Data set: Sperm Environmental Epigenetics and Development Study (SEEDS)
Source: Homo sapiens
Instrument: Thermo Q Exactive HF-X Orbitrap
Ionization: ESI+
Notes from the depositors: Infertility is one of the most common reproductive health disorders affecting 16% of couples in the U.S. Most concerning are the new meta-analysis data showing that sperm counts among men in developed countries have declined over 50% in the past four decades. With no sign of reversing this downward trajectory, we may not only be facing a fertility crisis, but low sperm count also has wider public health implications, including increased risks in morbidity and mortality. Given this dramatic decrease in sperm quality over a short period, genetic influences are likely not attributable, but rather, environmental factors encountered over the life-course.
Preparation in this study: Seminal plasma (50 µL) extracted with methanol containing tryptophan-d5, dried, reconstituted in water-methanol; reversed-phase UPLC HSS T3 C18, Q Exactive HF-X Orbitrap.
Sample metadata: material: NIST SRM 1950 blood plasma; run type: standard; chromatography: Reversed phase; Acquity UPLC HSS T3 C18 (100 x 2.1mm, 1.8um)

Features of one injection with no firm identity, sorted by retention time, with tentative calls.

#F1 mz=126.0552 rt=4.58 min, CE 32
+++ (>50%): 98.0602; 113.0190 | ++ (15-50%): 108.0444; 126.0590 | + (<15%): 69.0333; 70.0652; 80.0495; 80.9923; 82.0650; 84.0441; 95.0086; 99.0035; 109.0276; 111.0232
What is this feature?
Tentative composition C6H8NO2+. The spectrum may be mixed.
Assigned peaks: m/z 70.0652 C4H8N+ (loss of C2O2); m/z 80.0495 C5H6N+ (loss of CH2O2); m/z 84.0441 C4H6NO+ (loss of C2H2O); m/z 98.0602 C5H8NO+ (loss of CO); m/z 108.0444 C6H6NO+ (loss of H2O); m/z 109.0276 C6H5O2+ (loss of NH3)

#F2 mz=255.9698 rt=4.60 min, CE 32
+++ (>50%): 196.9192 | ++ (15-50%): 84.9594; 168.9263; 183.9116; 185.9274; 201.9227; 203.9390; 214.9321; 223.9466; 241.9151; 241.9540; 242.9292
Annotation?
Reads as inorganic or metal-containing ion.

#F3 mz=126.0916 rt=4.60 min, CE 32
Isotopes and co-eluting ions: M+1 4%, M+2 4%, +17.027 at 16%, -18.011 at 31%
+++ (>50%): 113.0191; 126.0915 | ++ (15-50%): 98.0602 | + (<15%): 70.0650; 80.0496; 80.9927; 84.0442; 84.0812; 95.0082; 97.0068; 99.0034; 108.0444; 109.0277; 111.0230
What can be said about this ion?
Tentative composition C7H12NO+. May be an in-source fragment.

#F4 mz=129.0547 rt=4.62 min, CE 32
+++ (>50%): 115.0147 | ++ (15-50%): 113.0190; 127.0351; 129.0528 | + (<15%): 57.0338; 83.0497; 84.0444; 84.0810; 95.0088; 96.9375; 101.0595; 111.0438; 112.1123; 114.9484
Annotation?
Tentative composition C6H9O3+. Much of the strong signal is not assigned to this ion. The spectrum may be mixed.

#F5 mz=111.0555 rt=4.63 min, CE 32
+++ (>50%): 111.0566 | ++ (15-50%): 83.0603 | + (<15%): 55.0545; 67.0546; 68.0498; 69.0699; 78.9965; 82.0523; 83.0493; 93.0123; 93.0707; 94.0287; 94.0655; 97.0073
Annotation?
C5H7N2O+; most likely C5H6N2O as [M+H]+. No structure assigned. The spectrum may be mixed.
Chance of each structure for C5H6N2O [M+H]+: Imidazole-4-acetaldehyde, O=CCc1c[nH]cn1, p=25%; not listed, p=75%
Assigned peaks: m/z 55.0545 C4H7+ (loss of CN2O); m/z 68.0498 C4H6N+ (loss of HNCO); m/z 83.0603 C4H7N2+ (loss of CO); m/z 94.0287 C5H4NO+ (loss of NH3); m/z 111.0566 C5H7N2O+ precursor

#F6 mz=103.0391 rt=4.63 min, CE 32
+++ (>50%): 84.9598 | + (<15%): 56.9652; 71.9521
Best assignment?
C4H7O3+; most likely C4H6O3 as [M+H]+. No structure assigned. Much of the strong signal is not assigned to this ion. The spectrum may be mixed.

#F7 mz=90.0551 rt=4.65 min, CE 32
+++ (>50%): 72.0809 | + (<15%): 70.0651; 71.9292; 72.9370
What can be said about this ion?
Tentative composition C3H8NO2+. Much of the strong signal is not assigned to this ion. The spectrum may be mixed.

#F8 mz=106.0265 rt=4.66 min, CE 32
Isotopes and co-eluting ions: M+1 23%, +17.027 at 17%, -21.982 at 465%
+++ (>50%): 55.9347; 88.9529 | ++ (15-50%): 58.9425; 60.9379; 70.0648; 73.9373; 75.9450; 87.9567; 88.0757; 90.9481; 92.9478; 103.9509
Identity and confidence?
No annotation.

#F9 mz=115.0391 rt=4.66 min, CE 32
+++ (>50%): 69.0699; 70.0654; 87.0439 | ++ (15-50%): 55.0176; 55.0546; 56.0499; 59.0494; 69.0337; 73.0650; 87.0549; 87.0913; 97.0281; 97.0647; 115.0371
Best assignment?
Precursor loses CO to 87.0439. Low-mass fragments fit 97.0281 C5H5O2+, 87.0439 C4H7O2+, 69.0337 C4H5O+, 59.0494 C3H7O+, 55.0546 C4H7+, 55.0176 C3H3O+. The spectrum may be mixed.

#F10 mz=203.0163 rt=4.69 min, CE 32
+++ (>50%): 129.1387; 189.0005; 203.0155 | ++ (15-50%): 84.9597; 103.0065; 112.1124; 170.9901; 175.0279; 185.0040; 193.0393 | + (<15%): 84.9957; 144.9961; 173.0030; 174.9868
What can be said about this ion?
Tentative composition C5H8NaO7+. The call may need more than this one scan. The spectrum may be mixed.

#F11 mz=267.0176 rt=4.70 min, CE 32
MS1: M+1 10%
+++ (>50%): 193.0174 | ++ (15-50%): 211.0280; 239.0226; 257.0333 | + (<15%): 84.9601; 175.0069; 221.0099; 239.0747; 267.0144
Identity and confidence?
Reads as metal adduct ion.

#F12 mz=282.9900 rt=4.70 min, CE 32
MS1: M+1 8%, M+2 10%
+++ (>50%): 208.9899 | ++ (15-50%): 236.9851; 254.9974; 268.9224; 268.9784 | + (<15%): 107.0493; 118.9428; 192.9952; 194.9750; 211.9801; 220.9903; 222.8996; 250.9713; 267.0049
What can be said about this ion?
Reads as iron adduct ion (FeC10H11O6+).

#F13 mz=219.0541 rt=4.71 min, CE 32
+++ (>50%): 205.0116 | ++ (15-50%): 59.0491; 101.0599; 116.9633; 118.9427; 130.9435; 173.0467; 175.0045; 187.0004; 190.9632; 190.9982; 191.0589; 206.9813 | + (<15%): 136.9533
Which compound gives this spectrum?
Reads as iron adduct ion (FeC5H15N4O2+). The spectrum may be mixed.

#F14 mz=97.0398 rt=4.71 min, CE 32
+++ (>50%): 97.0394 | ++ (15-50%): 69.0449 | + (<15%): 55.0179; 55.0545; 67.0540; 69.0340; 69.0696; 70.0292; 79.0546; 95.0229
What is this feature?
C4H5N2O+; most likely C4H4N2O as [M+H]+. No structure assigned. The spectrum may be mixed.

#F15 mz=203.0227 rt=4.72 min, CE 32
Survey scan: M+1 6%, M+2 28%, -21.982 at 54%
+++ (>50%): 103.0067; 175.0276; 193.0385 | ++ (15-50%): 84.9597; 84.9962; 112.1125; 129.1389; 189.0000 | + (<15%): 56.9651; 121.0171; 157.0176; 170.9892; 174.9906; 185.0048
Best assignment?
Precursor loses CO to 175.0276, CH2O2 to 157.0176.

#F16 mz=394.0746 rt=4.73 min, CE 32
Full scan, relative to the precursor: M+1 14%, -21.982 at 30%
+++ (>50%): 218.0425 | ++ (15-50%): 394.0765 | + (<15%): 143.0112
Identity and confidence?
Tentative composition C15H17NNaO10+.
Assigned peaks: m/z 143.0112 C7H4NaO2+; m/z 218.0425 C9H9NNaO4+ (loss of C6H8O6); m/z 394.0765 C15H17NNaO10+ precursor

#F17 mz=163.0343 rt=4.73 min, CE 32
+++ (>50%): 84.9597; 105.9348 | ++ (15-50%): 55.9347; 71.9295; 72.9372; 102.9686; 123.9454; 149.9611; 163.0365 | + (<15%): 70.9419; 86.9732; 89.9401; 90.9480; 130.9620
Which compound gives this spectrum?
Reads as inorganic or metal-containing ion. The spectrum may be mixed.

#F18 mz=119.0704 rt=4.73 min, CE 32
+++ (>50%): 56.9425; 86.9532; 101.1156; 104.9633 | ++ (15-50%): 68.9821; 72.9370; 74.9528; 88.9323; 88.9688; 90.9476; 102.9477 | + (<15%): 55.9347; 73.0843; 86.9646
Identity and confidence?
The ion is C5H11O3+. Another ion of the same compound would help confirm this. Much of the strong signal is not assigned to this ion. The spectrum may be mixed.

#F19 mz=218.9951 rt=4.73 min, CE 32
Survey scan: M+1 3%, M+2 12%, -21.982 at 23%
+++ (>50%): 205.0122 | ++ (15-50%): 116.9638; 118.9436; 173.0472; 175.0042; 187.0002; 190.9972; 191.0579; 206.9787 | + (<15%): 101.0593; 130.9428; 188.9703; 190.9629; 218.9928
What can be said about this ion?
Reads as metal adduct ion.

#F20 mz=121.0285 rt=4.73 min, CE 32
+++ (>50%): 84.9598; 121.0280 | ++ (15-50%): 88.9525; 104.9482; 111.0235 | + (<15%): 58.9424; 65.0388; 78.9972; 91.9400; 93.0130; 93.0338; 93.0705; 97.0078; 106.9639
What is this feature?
The ion is C7H5O2+. May be an in-source fragment. Much of the strong signal is not assigned to this ion. The spectrum may be mixed.

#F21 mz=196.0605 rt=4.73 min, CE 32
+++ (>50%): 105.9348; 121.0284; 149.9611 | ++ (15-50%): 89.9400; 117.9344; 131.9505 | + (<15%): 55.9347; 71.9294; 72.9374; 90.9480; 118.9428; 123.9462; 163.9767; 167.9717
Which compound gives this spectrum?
The ion is C9H10NO4+. Much of the strong signal is not assigned to this ion. The spectrum may be mixed.

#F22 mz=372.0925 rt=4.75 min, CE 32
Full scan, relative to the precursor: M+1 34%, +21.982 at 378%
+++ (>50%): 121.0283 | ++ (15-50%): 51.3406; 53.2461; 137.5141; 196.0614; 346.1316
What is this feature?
C15H18NO10+; most likely C15H17NO10 as [M+H]+. No structure assigned.
Chance of each structure for C15H17NO10 [M+H]+: salicyluric beta-glucuronide, O=C(CNC(=O)c1ccccc1O)OC1OC(C(=O)O)C(O)C(O)C1O, p=30%; O=C(O)CNC(=O)c1ccccc1OC1OC(C(=O)O)C(O)C(O)C1O, p=10%; O=C(O)CNC(=O)c1cccc(OC2OC(C(=O)O)C(O)C(O)C2O)c1, p=5%; O=C(O)CNC(=O)c1ccc(OC2OC(C(=O)O)C(O)C(O)C2O)cc1 (in silico), p=4%; not listed, p=51%
Assigned peaks: m/z 121.0283 C7H5O2+; m/z 196.0614 C9H10NO4+ (loss of C6H8O6)

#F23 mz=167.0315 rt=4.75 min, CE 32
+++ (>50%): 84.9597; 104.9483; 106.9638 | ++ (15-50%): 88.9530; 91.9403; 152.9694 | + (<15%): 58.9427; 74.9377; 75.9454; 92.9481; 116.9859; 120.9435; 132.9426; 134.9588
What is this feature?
Reads as inorganic or metal-containing ion. The spectrum may be mixed.

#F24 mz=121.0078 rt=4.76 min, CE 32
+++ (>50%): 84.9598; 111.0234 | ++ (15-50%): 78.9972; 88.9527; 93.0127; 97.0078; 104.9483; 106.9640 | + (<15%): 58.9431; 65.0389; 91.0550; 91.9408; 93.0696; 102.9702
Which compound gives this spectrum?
Reads as inorganic or metal-containing ion. The spectrum may be mixed.

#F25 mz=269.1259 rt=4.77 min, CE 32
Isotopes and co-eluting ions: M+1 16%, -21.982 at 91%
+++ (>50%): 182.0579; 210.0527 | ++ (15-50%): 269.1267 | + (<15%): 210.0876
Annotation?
Tentative composition C14H18N2NaO2+.
Assigned peaks: m/z 182.0579 C10H9NNaO+ (loss of C4H9NO); m/z 210.0527 C11H9NNaO2+ (loss of C3H9N); m/z 269.1267 C14H18N2NaO2+ precursor

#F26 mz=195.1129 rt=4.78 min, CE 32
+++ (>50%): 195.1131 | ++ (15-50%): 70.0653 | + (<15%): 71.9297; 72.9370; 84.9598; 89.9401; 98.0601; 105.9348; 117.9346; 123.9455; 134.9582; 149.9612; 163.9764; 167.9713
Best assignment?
Tentative composition C10H15N2O2+. The spectrum may be mixed.
Chance of each structure for C10H14N2O2 [M+H]+: O=C1C2CCCN2C(=O)C2CCCN12, p=22%; not listed, p=78%
Assigned peaks: m/z 70.0653 C4H8N+ (loss of C6H7NO2); m/z 98.0601 C5H8NO+ (loss of C5H7NO); m/z 195.1131 C10H15N2O2+ precursor

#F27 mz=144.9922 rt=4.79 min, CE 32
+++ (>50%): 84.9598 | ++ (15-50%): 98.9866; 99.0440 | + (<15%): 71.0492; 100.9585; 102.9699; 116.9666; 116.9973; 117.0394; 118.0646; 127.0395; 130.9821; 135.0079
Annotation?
Reads as inorganic or metal-containing ion. The spectrum may be mixed.

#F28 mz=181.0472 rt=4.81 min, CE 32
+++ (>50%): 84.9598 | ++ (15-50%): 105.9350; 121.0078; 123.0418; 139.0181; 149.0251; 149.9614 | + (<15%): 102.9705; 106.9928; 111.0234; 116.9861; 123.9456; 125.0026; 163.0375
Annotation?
Tentative composition C7H10NaO4+. Another ion of the same compound would help confirm this. Much of the strong signal is not assigned to this ion. The spectrum may be mixed.

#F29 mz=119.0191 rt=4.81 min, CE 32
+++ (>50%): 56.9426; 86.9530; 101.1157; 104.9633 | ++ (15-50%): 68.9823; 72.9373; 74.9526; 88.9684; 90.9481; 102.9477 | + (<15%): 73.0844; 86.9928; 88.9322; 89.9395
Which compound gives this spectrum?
Reads as inorganic or metal-containing ion. The spectrum may be mixed.
